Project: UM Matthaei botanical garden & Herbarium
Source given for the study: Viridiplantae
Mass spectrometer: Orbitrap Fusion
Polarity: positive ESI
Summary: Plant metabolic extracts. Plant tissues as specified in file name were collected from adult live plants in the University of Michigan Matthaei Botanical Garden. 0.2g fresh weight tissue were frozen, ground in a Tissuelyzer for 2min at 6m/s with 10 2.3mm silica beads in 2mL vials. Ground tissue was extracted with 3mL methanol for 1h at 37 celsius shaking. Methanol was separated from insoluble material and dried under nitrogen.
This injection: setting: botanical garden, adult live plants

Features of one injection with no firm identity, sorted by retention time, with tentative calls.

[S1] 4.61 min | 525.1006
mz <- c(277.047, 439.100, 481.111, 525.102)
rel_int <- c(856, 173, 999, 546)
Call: Likely Malonyldaidzin, O=C(O)CC(=O)OCC1OC(Oc2ccc3c(=O)c(-c4ccc(O)cc4)coc3c2)C(O)C(O)C1O or a close isomer (C24H22O12, [M+Na]+).
Peak assignments: 277.047 C15H10NaO4+; 439.100 C21H20NaO9+; 481.111 C23H22NaO10+; 525.102 C24H22NaO12+ precursor
Chance of each structure for C24H22O12 [M+Na]+: Malonyldaidzin, O=C(O)CC(=O)OCC1OC(Oc2ccc3c(=O)c(-c4ccc(O)cc4)coc3c2)C(O)C(O)C1O: 0.27; O=C(O)CC(=O)OCC1OC(Oc2cc(O)c3c(=O)cc(-c4ccccc4)oc3c2)C(O)C(O)C1O: 0.14; O=C(O)CC(=O)OCC1OC(Oc2cc(O)c3c(=O)c(-c4ccccc4)coc3c2)C(O)C(O)C1O: 0.05; O=C(O)CC(=O)OCC1OC(Oc2cccc3c(=O)c(-c4ccc(O)cc4)coc23)C(O)C(O)C1O: 0.04; not listed: 0.50

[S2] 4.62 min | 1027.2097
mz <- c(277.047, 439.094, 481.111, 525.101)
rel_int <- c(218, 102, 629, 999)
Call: Ion formula probably C48H44NaO24+. Some main peaks are unassigned, so the spectrum may be mixed.

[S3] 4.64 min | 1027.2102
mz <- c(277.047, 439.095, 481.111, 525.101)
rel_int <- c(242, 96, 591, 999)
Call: Ion formula probably C48H44NaO24+. Some main peaks are unassigned, so the spectrum may be mixed.

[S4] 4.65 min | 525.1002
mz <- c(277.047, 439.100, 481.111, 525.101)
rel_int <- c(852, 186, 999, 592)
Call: Likely Malonyldaidzin, O=C(O)CC(=O)OCC1OC(Oc2ccc3c(=O)c(-c4ccc(O)cc4)coc3c2)C(O)C(O)C1O or a close isomer (C24H22O12, [M+Na]+).
Peak assignments: 277.047 C15H10NaO4+; 439.100 C21H20NaO9+; 481.111 C23H22NaO10+; 525.101 C24H22NaO12+ precursor
Chance of each structure for C24H22O12 [M+Na]+: Malonyldaidzin, O=C(O)CC(=O)OCC1OC(Oc2ccc3c(=O)c(-c4ccc(O)cc4)coc3c2)C(O)C(O)C1O: 0.27; O=C(O)CC(=O)OCC1OC(Oc2cc(O)c3c(=O)cc(-c4ccccc4)oc3c2)C(O)C(O)C1O: 0.14; O=C(O)CC(=O)OCC1OC(Oc2cc(O)c3c(=O)c(-c4ccccc4)coc3c2)C(O)C(O)C1O: 0.05; O=C(O)CC(=O)OCC1OC(Oc2cccc3c(=O)c(-c4ccc(O)cc4)coc23)C(O)C(O)C1O: 0.04; not listed: 0.50

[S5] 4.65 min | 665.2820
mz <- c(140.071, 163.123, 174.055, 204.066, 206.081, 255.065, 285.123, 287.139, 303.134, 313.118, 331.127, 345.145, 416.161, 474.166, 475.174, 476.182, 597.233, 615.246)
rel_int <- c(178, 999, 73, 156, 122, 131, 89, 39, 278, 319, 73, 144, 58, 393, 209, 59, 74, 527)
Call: Ion formula probably C34H41N4O10+.
Peak assignments: 140.071 C7H10NO2+; 163.123 C10H15N2+; 174.055 C10H8NO2+; 204.066 C11H10NO3+; 206.081 C11H12NO3+; 255.065 C15H11O4+; 303.134 C16H19N2O4+; 313.118 C17H17N2O4+; 345.145 C18H21N2O5+; 416.161 C24H22N3O4+; 474.166 C26H24N3O6+; 475.174 C23H27N2O9+; 476.182 C26H26N3O6+; 615.246 C33H35N4O8+

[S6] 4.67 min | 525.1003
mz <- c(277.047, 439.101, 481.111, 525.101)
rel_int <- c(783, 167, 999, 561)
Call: Likely Malonyldaidzin, O=C(O)CC(=O)OCC1OC(Oc2ccc3c(=O)c(-c4ccc(O)cc4)coc3c2)C(O)C(O)C1O or a close isomer (C24H22O12, [M+Na]+).
Peak assignments: 277.047 C15H10NaO4+; 439.101 C21H20NaO9+; 481.111 C23H22NaO10+; 525.101 C24H22NaO12+ precursor
Chance of each structure for C24H22O12 [M+Na]+: Malonyldaidzin, O=C(O)CC(=O)OCC1OC(Oc2ccc3c(=O)c(-c4ccc(O)cc4)coc3c2)C(O)C(O)C1O: 0.27; O=C(O)CC(=O)OCC1OC(Oc2cc(O)c3c(=O)cc(-c4ccccc4)oc3c2)C(O)C(O)C1O: 0.14; O=C(O)CC(=O)OCC1OC(Oc2cc(O)c3c(=O)c(-c4ccccc4)coc3c2)C(O)C(O)C1O: 0.05; O=C(O)CC(=O)OCC1OC(Oc2cccc3c(=O)c(-c4ccc(O)cc4)coc23)C(O)C(O)C1O: 0.04; not listed: 0.50

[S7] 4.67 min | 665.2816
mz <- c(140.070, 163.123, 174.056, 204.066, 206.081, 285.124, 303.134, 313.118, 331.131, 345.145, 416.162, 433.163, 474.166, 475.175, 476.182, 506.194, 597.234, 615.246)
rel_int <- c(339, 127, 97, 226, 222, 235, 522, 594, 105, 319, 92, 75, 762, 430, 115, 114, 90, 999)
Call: Ion formula probably C34H41N4O10+.
Peak assignments: 140.070 C7H10NO2+; 163.123 C10H15N2+; 174.056 C10H8NO2+; 204.066 C11H10NO3+; 206.081 C11H12NO3+; 285.124 C16H17N2O3+; 303.134 C16H19N2O4+; 313.118 C17H17N2O4+; 331.131 C17H19N2O5+; 345.145 C18H21N2O5+; 416.162 C24H22N3O4+; 433.163 C21H25N2O8+; 474.166 C26H24N3O6+; 476.182 C26H26N3O6+; 506.194 C27H28N3O7+; 615.246 C33H35N4O8+

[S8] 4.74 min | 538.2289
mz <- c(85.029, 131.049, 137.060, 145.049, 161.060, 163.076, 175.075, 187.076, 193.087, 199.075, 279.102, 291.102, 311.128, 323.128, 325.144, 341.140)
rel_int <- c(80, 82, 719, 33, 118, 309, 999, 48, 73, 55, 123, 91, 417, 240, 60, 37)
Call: [M+NH4]+ of C26H32O11; a weak lead is COc1cc(C2Oc3c(OC)cc(C=CCO)cc3C2COC2OC(CO)C(O)C(O)C2O)ccc1O or something close to it.
Peak assignments: 85.029 C4H5O2+; 131.049 C9H7O+; 137.060 C8H9O2+; 161.060 C10H9O2+; 163.076 C10H11O2+; 175.075 C11H11O2+; 187.076 C12H11O2+; 193.087 C11H13O3+; 199.075 C13H11O2+; 279.102 C18H15O3+; 291.102 C19H15O3+; 311.128 C19H19O4+; 325.144 C20H21O4+
Chance of each structure for C26H32O11 [M+NH4]+: Dehydrodiconiferyl alcohol 4-O-beta-D-glucopyranoside, COc1cc(C2Oc3c(OC)cc(C=CCO)cc3C2CO)ccc1OC1OC(CO)C(O)C(O)C1O: 0.30; COc1cc(C2Oc3c(OC)cc(C=CCO)cc3C2COC2OC(CO)C(O)C(O)C2O)ccc1O: 0.05; COc1cc(C2Oc3c(OC)cc(C=CCOC4OC(CO)C(O)C(O)C4O)cc3C2CO)ccc1O: 0.05; not listed: 0.60

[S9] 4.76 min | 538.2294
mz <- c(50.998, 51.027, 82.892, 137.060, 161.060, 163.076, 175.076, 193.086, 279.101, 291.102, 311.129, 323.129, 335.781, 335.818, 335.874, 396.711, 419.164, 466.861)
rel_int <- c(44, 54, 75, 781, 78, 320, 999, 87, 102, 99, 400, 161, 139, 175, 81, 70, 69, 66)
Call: [M+NH4]+ of C26H32O11; a weak lead is COc1cc(C2Oc3c(OC)cc(C=CCO)cc3C2COC2OC(CO)C(O)C(O)C2O)ccc1O or something close to it.
Peak assignments: 137.060 C8H9O2+; 161.060 C10H9O2+; 163.076 C10H11O2+; 175.076 C11H11O2+; 193.086 C11H13O3+; 279.101 C18H15O3+; 291.102 C19H15O3+; 311.129 C19H19O4+
Chance of each structure for C26H32O11 [M+NH4]+: Dehydrodiconiferyl alcohol 4-O-beta-D-glucopyranoside, COc1cc(C2Oc3c(OC)cc(C=CCO)cc3C2CO)ccc1OC1OC(CO)C(O)C(O)C1O: 0.30; COc1cc(C2Oc3c(OC)cc(C=CCO)cc3C2COC2OC(CO)C(O)C(O)C2O)ccc1O: 0.05; COc1cc(C2Oc3c(OC)cc(C=CCOC4OC(CO)C(O)C(O)C4O)cc3C2CO)ccc1O: 0.05; not listed: 0.60

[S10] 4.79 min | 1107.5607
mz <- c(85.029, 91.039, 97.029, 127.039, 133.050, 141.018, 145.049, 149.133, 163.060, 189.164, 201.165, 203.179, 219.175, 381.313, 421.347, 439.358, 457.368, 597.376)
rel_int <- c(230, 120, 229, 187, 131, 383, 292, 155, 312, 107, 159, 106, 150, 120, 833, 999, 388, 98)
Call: [M+H]+ of C53H86O24; a weak lead is CC1(C)CC2C3=CCC4C5(C)CCC(OC6OC(C(=O)O)C(O)C(O)C6OC6OC(CO)C(O)C(O)C6O)C(C)(CO)C5CCC4(C)C3(C)CCC2(C)C(OC2OCC(O)C(O)C2OC2OC(CO)C(O)C(O)C2O)C1O or something close to it.
Peak assignments: 85.029 C4H5O2+; 91.039 C3H7O3+; 97.029 C5H5O2+; 127.039 C6H7O3+; 133.050 C5H9O4+; 141.018 C6H5O4+; 145.049 C6H9O4+; 189.164 C14H21+; 203.179 C15H23+; 219.175 C15H23O+; 421.347 C30H45O+; 439.358 C30H47O2+; 457.368 C30H49O3+
Chance of each structure for C53H86O24 [M+H]+: Soyasaponin A2, CC1(C)CC2C3=CCC4C5(C)CCC(OC6OC(C(=O)O)C(O)C(O)C6OC6OC(CO)C(O)C(O)C6O)C(C)(CO)C5CCC4(C)C3(C)CCC2(C)C(OC2OCC(O)C(OC3OC(CO)C(O)C(O)C3O)C2O)C1O: 0.24; CC1(C)CC2C3=CCC4C5(C)CCC(OC6OC(C(=O)O)C(O)C(O)C6OC6OC(CO)C(O)C(O)C6OC6OC(CO)C(O)C(O)C6O)C(C)(CO)C5CCC4(C)C3(C)CCC2(C)C(OC2OCC(O)C(O)C2O)C1O: 0.10; CC1(C)CC2C3=CCC4C5(C)CCC(OC6OC(C(=O)O)C(O)C(O)C6OC6OC(CO)C(O)C(O)C6O)C(C)(CO)C5CCC4(C)C3(C)CCC2(C)C(OC2OCC(O)C(O)C2OC2OC(CO)C(O)C(O)C2O)C1O: 0.09; not listed: 0.57

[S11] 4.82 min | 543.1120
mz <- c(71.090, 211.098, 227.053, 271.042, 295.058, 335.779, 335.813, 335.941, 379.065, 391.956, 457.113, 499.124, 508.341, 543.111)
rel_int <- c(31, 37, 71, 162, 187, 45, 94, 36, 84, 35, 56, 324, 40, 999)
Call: Ion C24H24NaO13+, likely [M+Na]+ of C24H24O13; structure open.
Peak assignments: 211.098 C11H15O4+; 227.053 C8H12NaO6+; 295.058 C15H12NaO5+; 379.065 C15H16NaO10+; 457.113 C21H22NaO10+; 499.124 C23H24NaO11+; 543.111 C24H24NaO13+ precursor

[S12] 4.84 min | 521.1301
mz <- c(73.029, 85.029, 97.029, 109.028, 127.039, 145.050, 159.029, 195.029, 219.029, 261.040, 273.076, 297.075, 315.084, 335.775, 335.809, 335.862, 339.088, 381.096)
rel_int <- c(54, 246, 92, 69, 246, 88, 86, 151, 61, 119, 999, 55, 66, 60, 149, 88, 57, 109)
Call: [M+H]+ of C24H24O13; a weak lead is O=C(O)CC(=O)OCC1OC(Oc2cc(O)c3c(c2)OC(c2ccc(O)cc2)CC3=O)C(O)C(O)C1O or something close to it.
Peak assignments: 73.029 C3H5O2+; 85.029 C4H5O2+; 97.029 C5H5O2+; 109.028 C6H5O2+; 127.039 C6H7O3+; 145.050 C6H9O4+; 159.029 C6H7O5+; 195.029 C9H7O5+; 219.029 C11H7O5+; 261.040 C13H9O6+; 273.076 C15H13O5+; 339.088 C19H15O6+; 381.096 C21H17O7+
Chance of each structure for C24H24O13 [M+H]+: O=C(O)CC(=O)OCC1OC(Oc2cc(O)c3c(c2)OC(c2ccc(O)cc2)CC3=O)C(O)C(O)C1O: 0.41; O=C(O)CC(=O)OCC1OC(Oc2cc(O)cc3c2C(=O)CC(c2ccc(O)cc2)O3)C(O)C(O)C1O (in silico): 0.07; O=C(O)CC(=O)OCC1OC(OC2=Cc3c(O)cc(O)cc3OC2c2ccc(O)cc2)C(O)C(O)C1O: 0.03; not listed: 0.49

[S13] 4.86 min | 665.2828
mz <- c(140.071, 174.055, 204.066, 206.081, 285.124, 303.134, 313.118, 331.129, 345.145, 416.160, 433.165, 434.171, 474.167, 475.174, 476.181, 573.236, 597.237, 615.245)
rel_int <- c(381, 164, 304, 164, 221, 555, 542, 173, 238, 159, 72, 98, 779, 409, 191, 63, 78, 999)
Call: Ion formula probably C34H41N4O10+.
Peak assignments: 140.071 C7H10NO2+; 174.055 C10H8NO2+; 204.066 C11H10NO3+; 206.081 C11H12NO3+; 285.124 C16H17N2O3+; 303.134 C16H19N2O4+; 313.118 C17H17N2O4+; 331.129 C17H19N2O5+; 345.145 C18H21N2O5+; 434.171 C24H24N3O5+; 474.167 C26H24N3O6+; 476.181 C26H26N3O6+; 573.236 C31H33N4O7+; 597.237 C33H33N4O7+; 615.245 C33H35N4O8+

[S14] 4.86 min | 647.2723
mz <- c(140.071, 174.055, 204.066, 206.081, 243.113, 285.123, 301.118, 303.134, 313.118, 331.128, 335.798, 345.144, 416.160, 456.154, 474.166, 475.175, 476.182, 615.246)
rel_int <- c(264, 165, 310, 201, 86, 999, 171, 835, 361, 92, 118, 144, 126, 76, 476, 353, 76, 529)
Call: Ion formula probably C34H39N4O9+. This ion alone may not settle the call.
Peak assignments: 140.071 C7H10NO2+; 174.055 C10H8NO2+; 204.066 C11H10NO3+; 206.081 C11H12NO3+; 243.113 C14H15N2O2+; 285.123 C16H17N2O3+; 301.118 C16H17N2O4+; 303.134 C16H19N2O4+; 313.118 C17H17N2O4+; 331.128 C17H19N2O5+; 345.144 C18H21N2O5+; 474.166 C26H24N3O6+; 476.182 C26H26N3O6+; 615.246 C33H35N4O8+

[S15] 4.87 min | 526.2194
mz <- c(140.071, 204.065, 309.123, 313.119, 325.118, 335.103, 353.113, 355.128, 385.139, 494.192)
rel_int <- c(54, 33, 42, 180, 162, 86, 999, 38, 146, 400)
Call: Ion formula probably C27H32N3O8+.
Peak assignments: 140.071 C7H10NO2+; 309.123 C18H17N2O3+; 313.119 C17H17N2O4+; 325.118 C18H17N2O4+; 335.103 C19H15N2O4+; 353.113 C19H17N2O5+; 385.139 C20H21N2O6+; 494.192 C26H28N3O7+

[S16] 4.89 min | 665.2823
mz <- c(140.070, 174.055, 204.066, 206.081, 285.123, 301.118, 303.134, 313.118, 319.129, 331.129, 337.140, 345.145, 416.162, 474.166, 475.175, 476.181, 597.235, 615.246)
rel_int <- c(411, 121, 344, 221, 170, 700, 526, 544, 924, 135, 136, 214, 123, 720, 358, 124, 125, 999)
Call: Ion C34H41N4O10+, likely [M+H]+ of C34H40N4O10; structure open.
Peak assignments: 140.070 C5H8N4O+•; 174.055 C10H8NO2+; 204.066 C11H10NO3+; 206.081 C11H12NO3+; 285.123 C16H17N2O3+; 301.118 C16H17N2O4+; 303.134 C16H19N2O4+; 313.118 C17H17N2O4+; 319.129 C16H19N2O5+; 331.129 C17H19N2O5+; 337.140 C16H21N2O6+; 345.145 C18H21N2O5+; 416.162 C24H22N3O4+; 474.166 C26H24N3O6+; 597.235 C33H33N4O7+; 615.246 C33H35N4O8+

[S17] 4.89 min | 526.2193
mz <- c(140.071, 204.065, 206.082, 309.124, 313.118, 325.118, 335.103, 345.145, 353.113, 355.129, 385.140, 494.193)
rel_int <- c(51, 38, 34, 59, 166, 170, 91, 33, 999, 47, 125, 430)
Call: Ion formula probably C27H32N3O8+.
Peak assignments: 140.071 C7H10NO2+; 309.124 C18H17N2O3+; 313.118 C17H17N2O4+; 325.118 C18H17N2O4+; 335.103 C19H15N2O4+; 353.113 C19H17N2O5+; 355.129 C19H19N2O5+; 385.140 C20H21N2O6+; 494.193 C26H28N3O7+

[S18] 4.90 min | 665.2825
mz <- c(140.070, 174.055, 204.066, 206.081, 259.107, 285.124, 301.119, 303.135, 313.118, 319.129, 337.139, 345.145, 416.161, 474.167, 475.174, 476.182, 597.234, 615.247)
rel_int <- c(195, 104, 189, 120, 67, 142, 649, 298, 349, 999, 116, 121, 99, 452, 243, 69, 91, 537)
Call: Ion C34H41N4O10+, likely [M+H]+ of C34H40N4O10; structure open.
Peak assignments: 140.070 C5H8N4O+•; 174.055 C10H8NO2+; 204.066 C11H10NO3+; 206.081 C11H12NO3+; 285.124 C16H17N2O3+; 301.119 C16H17N2O4+; 303.135 C16H19N2O4+; 313.118 C17H17N2O4+; 319.129 C16H19N2O5+; 345.145 C18H21N2O5+; 416.161 C24H22N3O4+; 474.167 C26H24N3O6+; 475.174 C23H27N2O9+; 476.182 C26H26N3O6+; 597.234 C33H33N4O7+; 615.247 C33H35N4O8+

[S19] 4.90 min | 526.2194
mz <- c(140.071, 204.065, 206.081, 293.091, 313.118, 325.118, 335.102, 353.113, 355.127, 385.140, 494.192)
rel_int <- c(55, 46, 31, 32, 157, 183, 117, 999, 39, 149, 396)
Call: Ion formula probably C27H32N3O8+.
Peak assignments: 140.071 C7H10NO2+; 204.065 C11H10NO3+; 313.118 C17H17N2O4+; 325.118 C18H17N2O4+; 335.102 C16H17NO7+•; 353.113 C19H17N2O5+; 385.140 C20H21N2O6+; 494.192 C26H28N3O7+

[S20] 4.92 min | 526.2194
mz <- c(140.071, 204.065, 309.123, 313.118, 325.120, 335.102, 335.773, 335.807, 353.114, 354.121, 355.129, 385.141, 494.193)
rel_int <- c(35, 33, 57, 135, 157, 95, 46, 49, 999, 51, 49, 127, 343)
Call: Ion formula probably C27H32N3O8+.
Peak assignments: 309.123 C18H17N2O3+; 313.118 C17H17N2O4+; 325.120 C18H17N2O4+; 353.114 C19H17N2O5+; 354.121 C16H20NO8+; 355.129 C19H19N2O5+; 385.141 C20H21N2O6+; 494.193 C26H28N3O7+

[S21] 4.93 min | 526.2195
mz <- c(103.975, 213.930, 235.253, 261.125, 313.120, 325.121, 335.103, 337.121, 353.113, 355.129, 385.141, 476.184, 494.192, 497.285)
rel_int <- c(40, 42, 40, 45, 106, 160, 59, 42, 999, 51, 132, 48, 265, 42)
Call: Ion formula probably C27H32N3O8+.
Peak assignments: 261.125 C14H17N2O3+; 313.120 C17H17N2O4+; 335.103 C19H15N2O4+; 337.121 C19H17N2O4+; 353.113 C19H17N2O5+; 355.129 C19H19N2O5+; 385.141 C20H21N2O6+; 476.184 C26H26N3O6+; 494.192 C26H28N3O7+

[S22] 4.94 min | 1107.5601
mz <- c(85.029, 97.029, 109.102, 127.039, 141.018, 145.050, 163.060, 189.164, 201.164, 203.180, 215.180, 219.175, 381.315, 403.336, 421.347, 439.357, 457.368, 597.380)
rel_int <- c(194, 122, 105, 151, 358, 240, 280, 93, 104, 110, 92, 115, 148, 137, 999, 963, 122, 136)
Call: [M+H]+ of C53H86O24; a weak lead is CC1(C)CC2C3=CCC4C5(C)CCC(OC6OC(C(=O)O)C(O)C(O)C6OC6OC(CO)C(O)C(O)C6O)C(C)(CO)C5CCC4(C)C3(C)CCC2(C)C(OC2OCC(O)C(O)C2OC2OC(CO)C(O)C(O)C2O)C1O or something close to it.
Peak assignments: 85.029 C4H5O2+; 97.029 C5H5O2+; 109.102 C8H13+; 127.039 C6H7O3+; 141.018 C6H5O4+; 145.050 C6H9O4+; 163.060 C6H11O5+; 189.164 C14H21+; 203.180 C15H23+; 215.180 C16H23+; 219.175 C15H23O+; 381.315 C27H41O+; 403.336 C30H43+; 421.347 C30H45O+; 439.357 C30H47O2+; 457.368 C30H49O3+
Chance of each structure for C53H86O24 [M+H]+: Soyasaponin A2, CC1(C)CC2C3=CCC4C5(C)CCC(OC6OC(C(=O)O)C(O)C(O)C6OC6OC(CO)C(O)C(O)C6O)C(C)(CO)C5CCC4(C)C3(C)CCC2(C)C(OC2OCC(O)C(OC3OC(CO)C(O)C(O)C3O)C2O)C1O: 0.24; CC1(C)CC2C3=CCC4C5(C)CCC(OC6OC(C(=O)O)C(O)C(O)C6OC6OC(CO)C(O)C(O)C6OC6OC(CO)C(O)C(O)C6O)C(C)(CO)C5CCC4(C)C3(C)CCC2(C)C(OC2OCC(O)C(O)C2O)C1O: 0.10; CC1(C)CC2C3=CCC4C5(C)CCC(OC6OC(C(=O)O)C(O)C(O)C6OC6OC(CO)C(O)C(O)C6O)C(C)(CO)C5CCC4(C)C3(C)CCC2(C)C(OC2OCC(O)C(O)C2OC2OC(CO)C(O)C(O)C2O)C1O: 0.09; not listed: 0.57

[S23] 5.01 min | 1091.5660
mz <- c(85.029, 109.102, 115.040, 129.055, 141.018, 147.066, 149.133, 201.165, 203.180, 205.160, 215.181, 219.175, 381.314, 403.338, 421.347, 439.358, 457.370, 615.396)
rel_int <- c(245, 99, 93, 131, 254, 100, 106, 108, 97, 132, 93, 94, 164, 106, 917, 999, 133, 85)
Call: [M+H]+ of C53H86O23; a weak lead is CC1OC(OC2C(OC3C(OC4CCC5(C)C(CCC6(C)C5CC=C5C7CC(C)(C)C(OC8OCC(O)C(O)C8O)C(O)C7(C)CCC56C)C4(C)CO)OC(C(=O)O)C(O)C3O)OC(CO)C(O)C2O)C(O)C(O)C1O or something close to it.
Peak assignments: 85.029 C4H5O2+; 109.102 C8H13+; 115.040 C5H7O3+; 129.055 C6H9O3+; 141.018 C6H5O4+; 147.066 C6H11O4+; 203.180 C15H23+; 205.160 C14H21O+; 215.181 C16H23+; 219.175 C15H23O+; 403.338 C30H43+; 421.347 C30H45O+; 439.358 C30H47O2+; 457.370 C30H49O3+; 615.396 C29H59O13+
Chance of each structure for C53H86O23 [M+H]+: Kudzusaponin SA3, CC1OC(OC2C(OC3C(OC4CCC5(C)C(CCC6(C)C5CC=C5C7CC(C)(C)C(O)C(OC8OCC(O)C(O)C8O)C7(C)CCC56C)C4(C)CO)OC(C(=O)O)C(O)C3O)OC(CO)C(O)C2O)C(O)C(O)C1O: 0.15; CC1OC(OC2C(OC3C(OC4CCC5(C)C(CCC6(C)C5CC=C5C7CC(C)(C)C(OC8OCC(O)C(O)C8O)C(O)C7(C)CCC56C)C4(C)CO)OC(C(=O)O)C(O)C3O)OC(CO)C(O)C2O)C(O)C(O)C1O: 0.03; not listed: 0.82

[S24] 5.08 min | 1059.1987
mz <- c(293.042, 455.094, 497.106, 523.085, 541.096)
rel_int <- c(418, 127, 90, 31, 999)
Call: The ion is C48H44NaO26+. Some main peaks are unassigned, so the spectrum may be mixed.

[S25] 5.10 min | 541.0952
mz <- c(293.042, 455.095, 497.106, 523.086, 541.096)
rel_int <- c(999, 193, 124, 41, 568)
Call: Likely O=C(O)CC(=O)OCC1OC(Oc2cc(O)c3c(=O)cc(-c4ccc(O)cc4)oc3c2)C(O)C(O)C1O or a close isomer (C24H22O13, [M+Na]+).
Peak assignments: 293.042 C15H10NaO5+; 455.095 C21H20NaO10+; 497.106 C23H22NaO11+; 523.086 C24H20NaO12+; 541.096 C24H22NaO13+ precursor
Chance of each structure for C24H22O13 [M+Na]+: O=C(O)CC(=O)OCC1OC(Oc2cc(O)c3c(=O)cc(-c4ccc(O)cc4)oc3c2)C(O)C(O)C1O: 0.16; Malonylgenistin, O=C(O)CC(=O)OCC1OC(Oc2cc(O)c3c(=O)c(-c4ccc(O)cc4)coc3c2)C(O)C(O)C1O: 0.06; not listed: 0.78
